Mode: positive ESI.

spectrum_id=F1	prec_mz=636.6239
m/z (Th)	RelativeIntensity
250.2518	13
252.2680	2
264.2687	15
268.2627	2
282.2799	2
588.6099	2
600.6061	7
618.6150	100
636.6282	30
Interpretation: Tentatively the lipid Cer 41:1;O2 (C41H81NO3, [M+H]+). Estimated probability 0.55. It comes off at 8.7 min.
Assigned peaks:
636.6282 precursor
618.6150 C41H80NO2+ (loss of H2O)
600.6061 C41H78NO+ (loss of 2 H2O)
264.2687 C18H34N+
250.2518 C17H32N+

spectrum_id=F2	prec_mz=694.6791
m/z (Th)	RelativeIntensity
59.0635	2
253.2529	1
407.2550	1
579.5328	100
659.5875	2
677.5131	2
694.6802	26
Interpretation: Reads as inorganic or metal-containing ion. Estimated probability 0.80. It comes off at 8.7 min.

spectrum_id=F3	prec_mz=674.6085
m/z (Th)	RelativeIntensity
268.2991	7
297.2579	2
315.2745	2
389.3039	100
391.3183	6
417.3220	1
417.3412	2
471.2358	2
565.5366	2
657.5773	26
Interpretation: Ion C43H80NO4+, likely [M+NH4]+ of C43H76O4; structure open. Class: Glycerolipids. Estimated probability 0.97. It comes off at 8.8 min.
Assigned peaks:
657.5773 C43H77O4+ (loss of NH3)
391.3183 C25H43O3+
389.3039 C25H41O3+
268.2991 C18H38N+

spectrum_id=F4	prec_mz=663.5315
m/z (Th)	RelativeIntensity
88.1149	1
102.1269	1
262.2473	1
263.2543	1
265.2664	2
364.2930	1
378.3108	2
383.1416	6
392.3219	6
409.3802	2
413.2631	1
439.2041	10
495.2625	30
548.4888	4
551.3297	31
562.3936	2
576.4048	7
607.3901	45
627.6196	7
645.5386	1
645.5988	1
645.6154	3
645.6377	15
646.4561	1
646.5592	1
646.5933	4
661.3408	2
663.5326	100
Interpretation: Composition C39H76KO5+; not identified further. This ion alone may not settle the call. It comes off at 8.8 min.

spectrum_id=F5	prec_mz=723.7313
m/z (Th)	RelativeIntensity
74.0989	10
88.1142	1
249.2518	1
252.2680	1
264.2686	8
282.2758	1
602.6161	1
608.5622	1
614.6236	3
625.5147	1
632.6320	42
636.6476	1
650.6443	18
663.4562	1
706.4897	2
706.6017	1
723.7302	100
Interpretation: Tentative formulas, best first: C46H95N2O3+ 0.14. It comes off at 8.9 min.

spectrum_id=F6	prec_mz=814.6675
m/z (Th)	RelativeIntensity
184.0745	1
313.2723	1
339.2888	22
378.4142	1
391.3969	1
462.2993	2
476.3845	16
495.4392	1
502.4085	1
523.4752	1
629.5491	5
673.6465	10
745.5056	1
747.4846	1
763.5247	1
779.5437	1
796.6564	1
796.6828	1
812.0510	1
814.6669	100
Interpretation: Tentatively the lipid PE O-42:2 (C47H92NO7P, [M+H]+). Estimated probability 0.59. It comes off at 9.0 min.
Assigned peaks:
814.6669 precursor
796.6564 C47H91NO6P+ (loss of H2O)
673.6465 C45H85O3+ (loss of C2H8NO4P)
476.3845 C26H55NO4P+
462.2993 C23H45NO6P+
339.2888 C21H39O3+
313.2723 C19H37O3+
184.0745 C12H10NO+

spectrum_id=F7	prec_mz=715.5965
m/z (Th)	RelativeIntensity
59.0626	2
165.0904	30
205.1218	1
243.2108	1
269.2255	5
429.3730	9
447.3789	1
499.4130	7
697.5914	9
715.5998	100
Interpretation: Tentative formulas, best first: C44H79N2O5+ 0.11. It comes off at 9.3 min.

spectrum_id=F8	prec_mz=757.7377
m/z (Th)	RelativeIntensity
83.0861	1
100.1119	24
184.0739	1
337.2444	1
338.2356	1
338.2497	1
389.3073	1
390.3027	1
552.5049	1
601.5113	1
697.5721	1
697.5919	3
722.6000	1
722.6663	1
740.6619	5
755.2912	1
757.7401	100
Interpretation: Fragments with one fitting formula: 100.1119 C6H14N+. Tentative formulas, best first: C46H97N2O5+ 0.14. It comes off at 9.3 min.

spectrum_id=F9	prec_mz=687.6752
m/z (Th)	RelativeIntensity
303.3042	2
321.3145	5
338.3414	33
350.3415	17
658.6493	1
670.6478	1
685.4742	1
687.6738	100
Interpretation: Ion formula probably C45H87N2O2+. Estimated probability 0.42. It comes off at 9.3 min.
Assigned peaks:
687.6738 precursor
350.3415 C23H44NO+
338.3414 C22H44NO+
321.3145 C22H41O+
303.3042 C22H39+

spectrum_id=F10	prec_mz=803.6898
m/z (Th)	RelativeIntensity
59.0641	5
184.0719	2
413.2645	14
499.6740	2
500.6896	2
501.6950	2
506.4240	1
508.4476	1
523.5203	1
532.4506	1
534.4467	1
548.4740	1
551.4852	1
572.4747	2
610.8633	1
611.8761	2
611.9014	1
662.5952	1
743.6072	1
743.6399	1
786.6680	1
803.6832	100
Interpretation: Ion formula probably C49H91N2O6+. This ion alone may not settle the call. Estimated probability 0.66. It comes off at 9.4 min.
Assigned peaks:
803.6832 precursor
413.2645 C21H37N2O6+
184.0719 C9H12O4+•

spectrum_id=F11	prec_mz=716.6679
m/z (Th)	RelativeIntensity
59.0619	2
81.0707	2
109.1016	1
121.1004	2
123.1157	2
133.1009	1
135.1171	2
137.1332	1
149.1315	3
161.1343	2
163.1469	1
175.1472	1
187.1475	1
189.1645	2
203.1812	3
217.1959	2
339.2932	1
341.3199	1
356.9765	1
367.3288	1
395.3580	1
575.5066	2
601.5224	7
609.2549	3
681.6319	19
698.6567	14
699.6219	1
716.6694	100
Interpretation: Neutral losses: H2O to 698.6567, H2O + NH3 to 681.6319. Tentative formulas, best first: C50H86NO+ 0.89. If C50H86NO+: main product ions: 698.6567 C50H84N+, 681.6319 C50H81+, 341.3199 C25H41+, 217.1959 C16H25+, 189.1645 C14H21+, 187.1475 C14H19+, 175.1472 C13H19+, 163.1469 C12H19+, 149.1315 C11H17+, 137.1332 C10H17+, 135.1171 C10H15+, 133.1009 C10H13+, 123.1157 C9H15+, 121.1004 C9H13+, 109.1016 C8H13+, 81.0707 C6H9+. It comes off at 9.5 min.

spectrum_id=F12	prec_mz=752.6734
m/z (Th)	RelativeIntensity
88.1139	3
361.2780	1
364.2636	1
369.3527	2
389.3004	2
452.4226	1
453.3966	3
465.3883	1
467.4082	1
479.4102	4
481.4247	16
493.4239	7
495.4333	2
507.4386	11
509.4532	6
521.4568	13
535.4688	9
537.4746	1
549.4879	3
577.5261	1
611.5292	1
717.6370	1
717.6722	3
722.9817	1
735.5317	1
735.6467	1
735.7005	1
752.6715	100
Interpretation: Ion formula probably C46H90NO6+. A better scan would help confirm this. Estimated probability 0.84. It comes off at 9.5 min.
Assigned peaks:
752.6715 precursor
735.6467 C46H87O6+ (loss of NH3)
717.6370 C46H85O5+ (loss of H2O + NH3)
549.4879 C35H65O4+
535.4688 C34H63O4+
521.4568 C33H61O4+
509.4532 C32H61O4+
507.4386 C32H59O4+
493.4239 C31H57O4+
481.4247 C30H57O4+
479.4102 C30H55O4+
467.4082 C29H55O4+
453.3966 C28H53O4+
369.3527 C27H45+

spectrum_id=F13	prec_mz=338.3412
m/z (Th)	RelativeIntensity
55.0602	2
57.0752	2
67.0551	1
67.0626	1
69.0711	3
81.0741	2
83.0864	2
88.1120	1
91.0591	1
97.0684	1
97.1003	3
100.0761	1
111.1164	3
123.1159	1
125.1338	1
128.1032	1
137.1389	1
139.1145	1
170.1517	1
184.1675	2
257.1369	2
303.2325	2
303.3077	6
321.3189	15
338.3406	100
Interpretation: Composition C22H44NO+; not identified further. It comes off at 9.6 min.

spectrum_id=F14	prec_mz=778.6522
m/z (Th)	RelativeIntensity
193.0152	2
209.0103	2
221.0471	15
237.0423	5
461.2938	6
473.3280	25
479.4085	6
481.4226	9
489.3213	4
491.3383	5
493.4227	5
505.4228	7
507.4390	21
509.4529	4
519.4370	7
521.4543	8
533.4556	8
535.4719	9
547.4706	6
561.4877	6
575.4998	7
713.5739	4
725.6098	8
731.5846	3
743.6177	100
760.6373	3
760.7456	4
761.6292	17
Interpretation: Neutral losses: NH3 to 761.6292, H2O + NH3 to 743.6177. It comes off at 9.7 min.

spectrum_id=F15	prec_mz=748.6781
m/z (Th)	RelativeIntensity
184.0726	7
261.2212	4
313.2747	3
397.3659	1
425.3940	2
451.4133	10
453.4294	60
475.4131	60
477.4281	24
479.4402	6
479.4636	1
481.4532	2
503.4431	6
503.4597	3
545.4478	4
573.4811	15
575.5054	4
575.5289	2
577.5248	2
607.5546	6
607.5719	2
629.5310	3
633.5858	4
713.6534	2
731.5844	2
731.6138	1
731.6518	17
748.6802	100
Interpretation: Ion C47H90NO5+, likely [M+NH4]+ of C47H86O5; structure open. Estimated probability 0.90. It comes off at 9.8 min.
Assigned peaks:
748.6802 precursor
731.6518 C47H87O5+ (loss of NH3)
575.5054 C37H67O4+ (loss of C10H23NO)
503.4431 C33H59O3+
477.4281 C31H57O3+
475.4131 C31H55O3+
453.4294 C29H57O3+
451.4133 C29H55O3+
313.2747 C19H37O3+
261.2212 C18H29O+
184.0726 C9H12O4+•

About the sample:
Organism: Homo sapiens
Strain: GSC 8-11
Genotype: ACADM knockdown (shACADM6)
Material: cultured cells
Project: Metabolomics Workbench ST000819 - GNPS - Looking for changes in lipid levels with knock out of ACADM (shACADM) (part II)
